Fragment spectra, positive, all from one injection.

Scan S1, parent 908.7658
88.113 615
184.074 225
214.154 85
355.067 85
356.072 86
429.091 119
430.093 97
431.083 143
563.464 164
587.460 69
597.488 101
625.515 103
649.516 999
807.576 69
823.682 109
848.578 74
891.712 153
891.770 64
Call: Tentative composition C58H102NO6+. Retention 565 s.
Peak formulas, by exact mass: 184.074 C9H12O4+•; 597.488 C39H65O4+; 649.516 C43H69O4+; 823.682 C53H91O6+ (loss of C5H11N)

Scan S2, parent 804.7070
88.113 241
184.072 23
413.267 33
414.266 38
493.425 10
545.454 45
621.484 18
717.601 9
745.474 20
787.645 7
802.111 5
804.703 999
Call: Ion formula C50H94NO6+; adduct and structure open. Retention 538 s.

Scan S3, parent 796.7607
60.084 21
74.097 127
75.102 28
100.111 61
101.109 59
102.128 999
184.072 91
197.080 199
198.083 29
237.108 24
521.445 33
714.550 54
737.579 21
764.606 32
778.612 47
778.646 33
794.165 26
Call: Small ions: 102.128 C6H16N+, 74.097 C4H12N+. Retention 566 s.

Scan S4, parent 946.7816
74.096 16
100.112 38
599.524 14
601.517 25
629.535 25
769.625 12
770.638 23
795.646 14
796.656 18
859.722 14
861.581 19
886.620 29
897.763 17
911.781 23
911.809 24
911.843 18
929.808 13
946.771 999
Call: Tentative composition C61H104NO6+. (p = 0.59). Retention 573 s.
Peak formulas, by exact mass: 599.524 C36H71O6+; 601.517 C39H69O4+; 629.535 C40H71NO4+•; 769.625 C48H83NO6+•; 770.638 C49H86O6+•; 795.646 C51H87O6+; 796.656 C51H88O6+•; 859.722 C57H95O5+ (loss of C4H9NO); 897.763 C60H99NO4+•

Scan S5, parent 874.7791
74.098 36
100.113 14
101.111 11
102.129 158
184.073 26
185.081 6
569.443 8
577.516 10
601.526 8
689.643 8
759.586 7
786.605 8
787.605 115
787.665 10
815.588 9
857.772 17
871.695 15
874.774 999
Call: Small ions: 102.129 C6H16N+, 100.113 C6H14N+. Retention 579 s.

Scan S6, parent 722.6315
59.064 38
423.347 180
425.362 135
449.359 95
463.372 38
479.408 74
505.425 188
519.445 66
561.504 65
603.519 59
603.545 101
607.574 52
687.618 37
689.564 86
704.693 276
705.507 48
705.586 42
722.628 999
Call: Tentative composition C44H84NO6+. This scan alone may not settle the call. Retention 543 s.

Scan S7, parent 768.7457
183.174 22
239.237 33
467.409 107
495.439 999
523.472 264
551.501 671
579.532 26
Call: Ion formula C48H98NO5+; adduct and structure open. Much of the strong signal is not assigned to this ion. Retention 601 s.

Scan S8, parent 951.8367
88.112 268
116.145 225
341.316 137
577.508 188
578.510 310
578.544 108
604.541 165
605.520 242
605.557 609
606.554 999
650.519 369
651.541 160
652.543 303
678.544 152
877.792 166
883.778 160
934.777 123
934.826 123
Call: Neutral losses: C5H8 to 883.778. Small ions: 88.112 C5H14N+. Retention 633 s.

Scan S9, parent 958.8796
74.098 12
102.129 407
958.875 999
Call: Tentative composition C61H116NO6+. This scan alone may not settle the call. Retention 623 s.

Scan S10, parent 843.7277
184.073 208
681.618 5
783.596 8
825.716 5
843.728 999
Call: Likely the lipid SM 44:1;O2 (C49H99N2O6P, [M+H]+). (p = 0.89). Retention 552 s.
Peak formulas, by exact mass: 184.073 C5H15NO4P+; 843.728 C49H100N2O6P+ (precursor)

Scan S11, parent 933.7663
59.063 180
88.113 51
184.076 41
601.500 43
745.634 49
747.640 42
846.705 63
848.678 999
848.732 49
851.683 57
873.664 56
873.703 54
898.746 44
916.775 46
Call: Tentative composition C59H101N2O6+. This ion alone may not settle the call. (p = 0.77). Retention 582 s.
Peak formulas, by exact mass: 184.076 C12H10NO+; 601.500 C42H65O2+; 745.634 C47H85O6+; 747.640 C49H83N2O3+; 848.678 C54H90NO6+ (loss of C5H11N); 851.683 C53H91N2O6+ (loss of C6H10); 873.703 C56H93N2O5+ (loss of C3H8O)

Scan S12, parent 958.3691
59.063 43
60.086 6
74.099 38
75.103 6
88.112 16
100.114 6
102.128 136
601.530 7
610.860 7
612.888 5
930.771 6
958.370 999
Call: Small ions: 102.128 C6H16N+, 88.112 C5H14N+. Retention 625 s.

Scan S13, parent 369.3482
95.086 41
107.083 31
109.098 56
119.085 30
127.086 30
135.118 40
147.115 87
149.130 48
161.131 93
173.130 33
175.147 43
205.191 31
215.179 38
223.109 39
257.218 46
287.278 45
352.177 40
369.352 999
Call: Small ions: 135.118 C10H15+, 119.085 C9H11+, 95.086 C7H11+. Retention 540 s.

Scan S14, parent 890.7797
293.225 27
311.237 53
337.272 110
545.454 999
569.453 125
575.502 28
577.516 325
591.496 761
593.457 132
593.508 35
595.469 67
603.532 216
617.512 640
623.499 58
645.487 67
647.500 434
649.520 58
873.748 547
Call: Tentative composition C55H104NO7+. Retention 574 s.
Peak formulas, by exact mass: 311.237 C22H31O+; 337.272 C21H37O3+; 545.454 C35H61O4+; 577.516 C37H69O4+; 591.496 C37H67O5+; 603.532 C39H71O4+; 617.512 C39H69O5+

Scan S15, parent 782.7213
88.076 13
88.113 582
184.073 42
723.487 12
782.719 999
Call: Ion formula C48H96NO6+; adduct and structure open. Retention 563 s.

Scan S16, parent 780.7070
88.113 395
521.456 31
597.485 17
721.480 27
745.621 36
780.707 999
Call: Ion formula C48H94NO6+; adduct and structure open. This scan alone may not settle the call. Retention 546 s.

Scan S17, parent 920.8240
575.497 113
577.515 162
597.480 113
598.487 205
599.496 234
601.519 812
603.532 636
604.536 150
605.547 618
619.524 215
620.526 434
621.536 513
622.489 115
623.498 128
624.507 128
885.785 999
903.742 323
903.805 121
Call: Ion formula C57H110NO7+; adduct and structure open. This scan alone may not settle the call. Retention 582 s.

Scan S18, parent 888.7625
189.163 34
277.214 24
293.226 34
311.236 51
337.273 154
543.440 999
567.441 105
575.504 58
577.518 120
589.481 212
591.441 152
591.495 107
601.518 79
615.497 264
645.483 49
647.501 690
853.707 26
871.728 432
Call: Tentative composition C55H102NO7+. Retention 562 s.
Peak formulas, by exact mass: 311.236 C22H31O+; 337.273 C21H37O3+; 543.440 C35H59O4+; 575.504 C37H67O4+; 577.518 C37H69O4+; 589.481 C37H65O5+; 591.495 C37H67O5+; 601.518 C39H69O4+; 615.497 C39H67O5+

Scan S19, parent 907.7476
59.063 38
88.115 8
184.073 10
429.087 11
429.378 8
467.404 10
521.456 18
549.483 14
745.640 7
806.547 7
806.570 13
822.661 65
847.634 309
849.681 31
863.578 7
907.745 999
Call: Ion formula C57H99N2O6+; adduct and structure open. This ion alone may not settle the call. Retention 584 s.

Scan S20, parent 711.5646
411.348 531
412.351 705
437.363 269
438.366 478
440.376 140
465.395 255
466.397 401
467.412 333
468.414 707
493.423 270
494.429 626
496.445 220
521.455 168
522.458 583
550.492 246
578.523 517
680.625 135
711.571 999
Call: Tentative composition C47H76NaO3+. This ion alone may not settle the call. Retention 551 s.

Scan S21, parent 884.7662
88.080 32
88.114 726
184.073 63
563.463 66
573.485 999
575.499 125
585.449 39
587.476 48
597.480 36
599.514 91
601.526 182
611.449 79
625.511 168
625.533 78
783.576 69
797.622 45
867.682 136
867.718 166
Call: C56H102NO6+; most likely C56H98O6 as [M+NH4]+. No structure assigned. Class: Glycerolipids. This scan alone may not settle the call. (p = 0.92). Retention 567 s.
Peak formulas, by exact mass: 573.485 C37H65O4+; 625.511 C40H67NO4+•

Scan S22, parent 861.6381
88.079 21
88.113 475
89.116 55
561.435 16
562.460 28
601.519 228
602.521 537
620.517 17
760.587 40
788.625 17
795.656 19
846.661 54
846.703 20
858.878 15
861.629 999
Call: Tentative composition C53H90KO6+. Retention 573 s.
Peak formulas, by exact mass: 601.519 C39H69O4+; 602.521 C41H71K+•; 861.629 C53H90KO6+ (precursor)

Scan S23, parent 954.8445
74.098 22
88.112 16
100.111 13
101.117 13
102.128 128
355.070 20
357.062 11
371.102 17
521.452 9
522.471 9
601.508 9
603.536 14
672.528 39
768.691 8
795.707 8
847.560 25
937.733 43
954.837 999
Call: Small ions: 102.128 C6H16N+, 100.111 C6H14N+, 88.112 C5H14N+. Retention 603 s.

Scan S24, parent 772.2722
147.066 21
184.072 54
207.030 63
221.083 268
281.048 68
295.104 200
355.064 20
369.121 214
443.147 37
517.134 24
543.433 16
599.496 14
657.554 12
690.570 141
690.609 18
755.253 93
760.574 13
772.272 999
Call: Reads as siloxane background ion. (p = 0.95). Retention 541 s.

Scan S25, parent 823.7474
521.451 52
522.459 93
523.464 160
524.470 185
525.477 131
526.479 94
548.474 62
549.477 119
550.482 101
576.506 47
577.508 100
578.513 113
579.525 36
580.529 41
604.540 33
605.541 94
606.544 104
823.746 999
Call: Tentative composition C50H99N2O6+. (p = 0.58). Retention 606 s.
Peak formulas, by exact mass: 521.451 C28H61N2O6+; 524.470 C32H62NO4+; 549.477 C34H63NO4+•; 550.482 C34H64NO4+; 577.508 C36H67NO4+•; 578.513 C36H68NO4+; 580.529 C36H70NO4+; 605.541 C38H71NO4+•; 606.544 C38H72NO4+; 823.746 C50H99N2O6+ (precursor)

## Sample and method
Sample origin: Homo sapiens
Clinical group: Sudden Infant Death Syndrome
Material: postmortem serum
Method: positive mode
Study: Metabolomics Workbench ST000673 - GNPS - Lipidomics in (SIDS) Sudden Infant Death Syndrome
